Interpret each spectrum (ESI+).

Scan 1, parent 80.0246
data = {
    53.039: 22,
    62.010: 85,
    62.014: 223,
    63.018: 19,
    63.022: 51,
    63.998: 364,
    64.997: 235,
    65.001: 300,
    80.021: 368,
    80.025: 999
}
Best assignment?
Composition C2H7OS+; not identified further. The selected precursor is its M+1 isotope peak. Eluted at 1158 s.

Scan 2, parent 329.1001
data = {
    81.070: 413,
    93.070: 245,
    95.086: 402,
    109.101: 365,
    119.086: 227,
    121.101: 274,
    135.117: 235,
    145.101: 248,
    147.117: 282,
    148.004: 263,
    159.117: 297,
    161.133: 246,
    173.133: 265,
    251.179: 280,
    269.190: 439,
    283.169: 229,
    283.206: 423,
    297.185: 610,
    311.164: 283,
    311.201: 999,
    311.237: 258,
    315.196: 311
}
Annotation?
Composition C12H26O4PS2+; not identified further. Another ion of the same compound would help confirm this. Eluted at 1158 s.

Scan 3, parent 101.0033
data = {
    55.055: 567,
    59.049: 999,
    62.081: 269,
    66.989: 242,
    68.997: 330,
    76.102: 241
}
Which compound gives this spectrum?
Composition C2H6NaOS+; not identified further. Another ion of the same compound would help confirm this. Eluted at 1159 s.

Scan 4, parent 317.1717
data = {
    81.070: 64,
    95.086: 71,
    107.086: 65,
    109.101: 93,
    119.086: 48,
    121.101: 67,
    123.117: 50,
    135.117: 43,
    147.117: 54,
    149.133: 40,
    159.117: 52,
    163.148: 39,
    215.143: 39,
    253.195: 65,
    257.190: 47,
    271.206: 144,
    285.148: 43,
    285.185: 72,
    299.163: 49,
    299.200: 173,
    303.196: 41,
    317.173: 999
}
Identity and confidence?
Tentative composition C17H26NaO4+. Estimated probability 0.59. Eluted at 1160 s.
Peak assignments: 317.173 C17H26NaO4+ (precursor); 299.163 C17H24NaO3+; 215.143 C15H19O+; 163.148 C12H19+; 159.117 C12H15+; 149.133 C11H17+; 147.117 C11H15+; 135.117 C10H15+; 123.117 C9H15+; 121.101 C9H13+; 119.086 C9H11+; 109.101 C8H13+; 107.086 C8H11+; 95.086 C7H11+; 81.070 C6H9+

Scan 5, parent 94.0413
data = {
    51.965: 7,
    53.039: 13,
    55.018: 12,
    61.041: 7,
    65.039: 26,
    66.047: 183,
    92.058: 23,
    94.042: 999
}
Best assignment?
Mass differences fit CO to 66.047. Small ions: 65.039 C5H5+, 55.018 C3H3O+, 53.039 C4H5+. No confident formula. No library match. Eluted at 1160 s.

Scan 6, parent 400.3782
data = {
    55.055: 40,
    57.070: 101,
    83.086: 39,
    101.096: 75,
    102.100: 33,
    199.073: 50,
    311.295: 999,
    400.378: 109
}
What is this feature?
[M]+ of C24H50NO3; a weak lead is 2-hydroxyethyl-dimethyl-(2-octadecanoyloxyethyl)azanium, CCCCCCCCCCCCCCCCCC(=O)OCC[N+](C)(C)CCO or something close to it. Estimated probability 0.52. Eluted at 1161 s.
Structure candidates for C24H50NO3 [M]+, most likely first: 2-hydroxyethyl-dimethyl-(2-octadecanoyloxyethyl)azanium, CCCCCCCCCCCCCCCCCC(=O)OCC[N+](C)(C)CCO, p=0.52; other, p=0.48
Peak assignments: 400.378 C24H50NO3+ (precursor); 311.295 C20H39O2+; 101.096 C6H13O+; 57.070 C4H9+

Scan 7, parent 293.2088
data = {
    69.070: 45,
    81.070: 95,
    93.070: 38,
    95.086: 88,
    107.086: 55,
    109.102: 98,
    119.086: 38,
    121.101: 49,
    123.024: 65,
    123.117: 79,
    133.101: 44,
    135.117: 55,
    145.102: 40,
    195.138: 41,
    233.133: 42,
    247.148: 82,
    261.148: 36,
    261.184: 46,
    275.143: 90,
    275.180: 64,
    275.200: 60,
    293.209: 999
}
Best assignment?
Tentative composition C16H30NaO3+. Another ion of the same compound would help confirm this. Estimated probability 0.83. Eluted at 1163 s.
Peak assignments: 293.209 C16H30NaO3+ (precursor); 195.138 C12H19O2+; 145.102 C11H13+; 135.117 C10H15+; 133.101 C10H13+; 123.117 C9H15+; 121.101 C9H13+; 119.086 C9H11+; 109.102 C8H13+; 107.086 C8H11+; 95.086 C7H11+; 93.070 C7H9+; 81.070 C6H9+; 69.070 C5H9+

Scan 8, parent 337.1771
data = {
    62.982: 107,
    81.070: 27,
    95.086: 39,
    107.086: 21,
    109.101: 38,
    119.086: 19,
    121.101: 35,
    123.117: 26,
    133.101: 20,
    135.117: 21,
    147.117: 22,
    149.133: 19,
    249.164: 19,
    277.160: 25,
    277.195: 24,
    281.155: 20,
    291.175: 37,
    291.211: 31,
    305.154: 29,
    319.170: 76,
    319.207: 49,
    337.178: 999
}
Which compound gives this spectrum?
Tentative composition C20H26NaO3+. A better scan would help confirm this. Estimated probability 0.85. Eluted at 1163 s.
Peak assignments: 337.178 C20H26NaO3+ (precursor); 281.155 C19H21O2+; 277.160 C20H21O+; 249.164 C19H21+; 149.133 C11H17+; 147.117 C11H15+; 135.117 C10H15+; 133.101 C10H13+; 123.117 C9H15+; 121.101 C9H13+; 119.086 C9H11+; 109.101 C8H13+; 107.086 C8H11+; 95.086 C7H11+; 81.070 C6H9+

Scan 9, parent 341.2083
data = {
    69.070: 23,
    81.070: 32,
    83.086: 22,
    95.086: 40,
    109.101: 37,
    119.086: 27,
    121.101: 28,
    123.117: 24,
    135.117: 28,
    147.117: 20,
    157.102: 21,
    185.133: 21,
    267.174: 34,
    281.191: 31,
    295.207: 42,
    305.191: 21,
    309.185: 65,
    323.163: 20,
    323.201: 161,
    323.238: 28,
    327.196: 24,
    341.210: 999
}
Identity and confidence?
Ion C20H30NaO3+, likely [M+Na]+ of C20H30O3; structure open. Estimated probability 0.80. Eluted at 1163 s.
Peak assignments: 341.210 C20H30NaO3+ (precursor); 281.191 C20H25O+; 185.133 C14H17+; 157.102 C12H13+; 147.117 C11H15+; 135.117 C10H15+; 123.117 C9H15+; 121.101 C9H13+; 119.086 C9H11+; 109.101 C8H13+; 95.086 C7H11+; 83.086 C6H11+; 81.070 C6H9+; 69.070 C5H9+

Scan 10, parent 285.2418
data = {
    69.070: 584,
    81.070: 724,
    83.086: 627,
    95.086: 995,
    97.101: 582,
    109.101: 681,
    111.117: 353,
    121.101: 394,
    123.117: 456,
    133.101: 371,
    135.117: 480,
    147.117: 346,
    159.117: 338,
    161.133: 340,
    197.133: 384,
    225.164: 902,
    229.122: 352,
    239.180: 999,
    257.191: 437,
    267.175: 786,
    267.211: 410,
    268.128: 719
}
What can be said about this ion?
Ion C17H33O3+, likely [M+H]+ of C17H32O3; structure open. Estimated probability 0.74. Eluted at 1164 s.
Peak assignments: 147.117 C11H15+; 135.117 C10H15+; 133.101 C10H13+; 123.117 C9H15+; 121.101 C9H13+; 111.117 C8H15+; 109.101 C8H13+; 97.101 C7H13+; 95.086 C7H11+; 83.086 C6H11+; 81.070 C6H9+; 69.070 C5H9+

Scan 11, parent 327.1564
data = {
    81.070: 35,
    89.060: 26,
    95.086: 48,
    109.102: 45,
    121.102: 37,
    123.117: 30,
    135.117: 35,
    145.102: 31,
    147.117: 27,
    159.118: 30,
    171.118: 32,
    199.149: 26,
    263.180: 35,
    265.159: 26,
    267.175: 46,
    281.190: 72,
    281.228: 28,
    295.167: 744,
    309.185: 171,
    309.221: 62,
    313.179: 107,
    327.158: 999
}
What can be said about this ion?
Tentative composition C18H24NaO4+. A better scan would help confirm this. Eluted at 1165 s.

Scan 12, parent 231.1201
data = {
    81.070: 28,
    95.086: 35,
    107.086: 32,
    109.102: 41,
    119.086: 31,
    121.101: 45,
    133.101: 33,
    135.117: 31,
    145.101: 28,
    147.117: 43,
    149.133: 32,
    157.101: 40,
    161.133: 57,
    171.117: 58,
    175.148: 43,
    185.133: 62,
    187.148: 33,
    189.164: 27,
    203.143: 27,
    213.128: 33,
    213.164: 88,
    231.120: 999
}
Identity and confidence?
Small ions: 171.117 C13H15+, 157.101 C12H13+, 147.117 C11H15+, 145.101 C11H13+, 133.101 C10H13+, 121.101 C9H13+, 119.086 C9H11+, 107.086 C8H11+, 95.086 C7H11+, 81.070 C6H9+. No confident formula. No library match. Eluted at 1166 s.

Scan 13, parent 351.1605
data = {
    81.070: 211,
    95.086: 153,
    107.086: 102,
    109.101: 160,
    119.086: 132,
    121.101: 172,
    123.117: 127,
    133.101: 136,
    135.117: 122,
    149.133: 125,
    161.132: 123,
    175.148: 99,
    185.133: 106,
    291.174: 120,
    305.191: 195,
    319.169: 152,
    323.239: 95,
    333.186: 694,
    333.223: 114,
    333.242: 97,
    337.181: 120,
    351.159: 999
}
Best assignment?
Tentative composition C22H23O4+. May be an in-source fragment. Estimated probability 0.53. Eluted at 1166 s.
Peak assignments: 351.159 C22H23O4+ (precursor); 185.133 C14H17+; 161.132 C12H17+; 149.133 C11H17+; 135.117 C10H15+; 133.101 C10H13+; 123.117 C9H15+; 121.101 C9H13+; 119.086 C9H11+; 109.101 C8H13+; 107.086 C8H11+; 95.086 C7H11+; 81.070 C6H9+

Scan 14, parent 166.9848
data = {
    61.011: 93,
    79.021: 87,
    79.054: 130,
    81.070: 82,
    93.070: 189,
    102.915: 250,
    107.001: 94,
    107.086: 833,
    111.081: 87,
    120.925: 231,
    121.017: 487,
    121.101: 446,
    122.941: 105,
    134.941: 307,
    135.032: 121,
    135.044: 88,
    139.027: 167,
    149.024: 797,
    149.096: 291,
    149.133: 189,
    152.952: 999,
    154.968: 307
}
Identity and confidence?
Likely inorganic or metal-containing ion. A better scan would help confirm this. Estimated probability 0.78. Eluted at 1166 s.

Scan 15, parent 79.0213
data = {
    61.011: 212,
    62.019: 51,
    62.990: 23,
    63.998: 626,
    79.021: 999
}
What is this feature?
Dimethyl sulfoxide, C[S+](C)[O-]; C2H6OS, [M+H]+. No standard was run. Estimated probability 0.90. Eluted at 1168 s.
Structure candidates for C2H6OS [M+H]+, most likely first: Dimethyl sulfoxide, C[S+](C)[O-], p=0.90; other, p=0.10
Peak assignments: 79.021 C2H7OS+ (precursor); 61.011 C2H5S+

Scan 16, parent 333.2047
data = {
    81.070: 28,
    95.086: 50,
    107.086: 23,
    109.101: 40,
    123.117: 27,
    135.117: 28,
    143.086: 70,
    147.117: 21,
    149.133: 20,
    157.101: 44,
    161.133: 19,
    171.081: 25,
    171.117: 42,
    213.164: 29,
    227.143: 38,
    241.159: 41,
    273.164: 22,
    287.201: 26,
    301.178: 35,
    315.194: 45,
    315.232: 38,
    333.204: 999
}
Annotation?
Mass differences fit H2O to 315.194, CH4O to 301.178, CH2O2 to 287.201. Small ions: 171.117 C13H15+, 161.133 C12H17+, 157.101 C12H13+, 149.133 C11H17+, 147.117 C11H15+, 143.086 C11H11+, 135.117 C10H15+, 123.117 C9H15+, 109.101 C8H13+, 107.086 C8H11+, 95.086 C7H11+, 81.070 C6H9+. No confident formula. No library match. Eluted at 1169 s.

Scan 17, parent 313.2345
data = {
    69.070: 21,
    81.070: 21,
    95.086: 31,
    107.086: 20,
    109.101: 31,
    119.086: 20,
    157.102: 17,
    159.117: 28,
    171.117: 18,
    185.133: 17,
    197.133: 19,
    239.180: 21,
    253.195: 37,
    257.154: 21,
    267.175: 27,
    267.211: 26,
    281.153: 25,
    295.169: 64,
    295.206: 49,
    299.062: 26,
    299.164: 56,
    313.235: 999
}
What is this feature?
Tentative composition C16H34NaO4+. Another ion of the same compound would help confirm this. Eluted at 1170 s.

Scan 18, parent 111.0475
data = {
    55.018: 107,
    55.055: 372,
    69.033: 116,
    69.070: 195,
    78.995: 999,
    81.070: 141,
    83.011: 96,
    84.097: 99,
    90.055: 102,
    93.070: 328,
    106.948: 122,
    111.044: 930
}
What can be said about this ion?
No confident formula. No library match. Eluted at 1172 s.

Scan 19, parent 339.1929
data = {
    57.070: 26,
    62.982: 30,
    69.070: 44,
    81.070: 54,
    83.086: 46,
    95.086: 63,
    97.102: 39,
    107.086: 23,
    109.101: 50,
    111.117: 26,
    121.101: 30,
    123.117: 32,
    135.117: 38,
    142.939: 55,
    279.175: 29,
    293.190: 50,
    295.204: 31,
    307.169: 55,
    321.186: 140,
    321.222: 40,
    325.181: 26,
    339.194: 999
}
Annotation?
Ion C20H28NaO3+, likely [M+Na]+ of C20H28O3; structure open. Estimated probability 0.96. Eluted at 1172 s.
Peak assignments: 339.194 C20H28NaO3+ (precursor); 295.204 C19H28NaO+; 279.175 C20H23O+; 135.117 C10H15+; 123.117 C9H15+; 121.101 C9H13+; 111.117 C8H15+; 109.101 C8H13+; 107.086 C8H11+; 97.102 C7H13+; 95.086 C7H11+; 83.086 C6H11+; 81.070 C6H9+; 69.070 C5H9+; 57.070 C4H9+

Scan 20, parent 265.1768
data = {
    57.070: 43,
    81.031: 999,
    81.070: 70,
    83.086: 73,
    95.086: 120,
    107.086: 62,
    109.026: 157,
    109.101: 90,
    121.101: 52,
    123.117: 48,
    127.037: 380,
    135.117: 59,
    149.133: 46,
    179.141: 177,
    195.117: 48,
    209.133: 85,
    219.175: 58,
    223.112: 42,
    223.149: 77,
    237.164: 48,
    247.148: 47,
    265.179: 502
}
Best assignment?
Small ions: 109.101 C8H13+, 95.086 C7H11+, 83.086 C6H11+, 81.070 C6H9+. No confident formula. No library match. Eluted at 1173 s.

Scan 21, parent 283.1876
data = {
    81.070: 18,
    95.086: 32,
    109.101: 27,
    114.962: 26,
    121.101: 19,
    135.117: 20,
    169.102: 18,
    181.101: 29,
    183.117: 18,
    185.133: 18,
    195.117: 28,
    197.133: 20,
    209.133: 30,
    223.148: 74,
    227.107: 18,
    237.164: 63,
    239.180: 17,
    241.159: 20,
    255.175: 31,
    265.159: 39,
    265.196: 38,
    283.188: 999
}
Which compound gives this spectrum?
Small ions: 81.070 C6H9+. No confident formula. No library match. Eluted at 1173 s.

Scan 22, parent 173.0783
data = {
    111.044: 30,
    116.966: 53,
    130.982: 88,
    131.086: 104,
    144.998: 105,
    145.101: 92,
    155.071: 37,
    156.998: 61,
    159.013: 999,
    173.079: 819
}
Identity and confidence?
Tentative composition C6H14NaO4+. Another ion of the same compound would help confirm this. Eluted at 1174 s.

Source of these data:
Mass spectrometer: Q Exactive HF
Setting: river, Luxembourg monitoring
Extract: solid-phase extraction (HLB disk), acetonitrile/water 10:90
Method: LC-HRMS Q Exactive HF, positive mode
Material: river surface water
Title: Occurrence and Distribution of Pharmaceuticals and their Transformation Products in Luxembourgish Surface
